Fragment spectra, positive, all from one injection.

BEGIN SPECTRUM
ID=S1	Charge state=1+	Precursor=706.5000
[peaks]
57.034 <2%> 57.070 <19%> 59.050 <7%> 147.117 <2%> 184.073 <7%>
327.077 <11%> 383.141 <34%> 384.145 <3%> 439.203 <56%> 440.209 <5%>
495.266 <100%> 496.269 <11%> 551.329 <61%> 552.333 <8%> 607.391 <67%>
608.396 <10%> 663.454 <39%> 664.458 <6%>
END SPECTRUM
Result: Ion formula probably C42H69NNaO6+. Another ion of the same compound would help confirm this. Some main peaks are unassigned, so the spectrum may be mixed. Retention 356 s.

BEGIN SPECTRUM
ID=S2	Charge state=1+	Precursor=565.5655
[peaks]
81.070 <13%>(C6H9+) 83.086 <7%>(C6H11+) 86.097 <8%>(C5H12N+) 93.070 <6%>(C7H9+) 95.085 <8%>(C7H11+)
107.086 <8%>(C8H11+) 109.101 <8%>(C8H13+) 119.086 <9%>(C9H11+) 121.101 <9%>(C9H13+) 133.101 <6%>(C10H13+)
135.117 <3%> 145.101 <7%>(C11H13+) 147.117 <9%>(C11H15+) 157.101 <3%> 165.091 <6%>(C10H13O2+)
262.253 <7%>(C18H32N+) 264.268 <41%>(C18H34N+) 265.272 <15%> 281.295 <33%>(C18H37N2+) 282.278 <100%>(C18H36NO+)
283.282 <6%> 299.305 <21%>(C18H39N2O+) 309.326 <32%>(C20H41N2+) 310.310 <98%>(C20H40NO+) 311.312 <5%>
327.337 <22%>(C20H43N2O+) 341.354 <5%>(C21H45N2O+) 565.565 <14%>(C36H73N2O2+ precursor)
END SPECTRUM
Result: [M+H]+ of C36H72N2O2; a weak lead is N-[2-(hexadecanoylamino)ethyl]octadecanamide, CCCCCCCCCCCCCCCCCC(=O)NCCNC(=O)CCCCCCCCCCCCCCC or something close to it. Retention 355 s.
Candidates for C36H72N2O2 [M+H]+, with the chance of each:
N-[2-(hexadecanoylamino)ethyl]octadecanamide, CCCCCCCCCCCCCCCCCC(=O)NCCNC(=O)CCCCCCCCCCCCCCC 0.70
other 0.30

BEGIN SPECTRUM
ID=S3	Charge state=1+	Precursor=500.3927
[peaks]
57.070 <6%>(C4H9+) 59.050 <10%>(C3H7O+) 81.070 <44%>(C6H9+) 83.086 <6%>(C6H11+) 87.044 <33%>(C4H7O2+)
88.047 <3%> 95.086 <9%>(C7H11+) 99.044 <6%>(C5H7O2+) 101.060 <11%>(C5H9O2+) 107.086 <4%>
109.101 <13%>(C8H13+) 119.086 <4%> 121.101 <9%>(C9H13+) 125.060 <7%>(C7H9O2+) 129.055 <10%>(C6H9O3+)
131.086 <3%> 145.101 <6%>(C11H13+) 149.096 <22%>(C10H13O+) 163.112 <14%>(C11H15O+) 167.107 <46%>(C10H15O2+)
179.107 <4%> 191.107 <29%>(C12H15O2+) 209.117 <100%>(C12H17O3+) 210.121 <3%> 227.128 <11%>(C12H19O4+)
447.347 <4%> 465.358 <50%>(C28H49O5+ loss of H2O + NH3) 466.360 <6%>
END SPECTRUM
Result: Likely formula C28H50O6 ([M+NH4]+, ion C28H54NO6+). This scan alone may not settle the call. Retention 353 s.

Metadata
Source: Homo sapiens
MS platform: Q Exactive
Method: C18 positive ESI, Q Exactive
Extract: ethanol-water (9:1)
Material: feces
Clinical group: healthy
Data set: Amerindians UrbanizationGradient
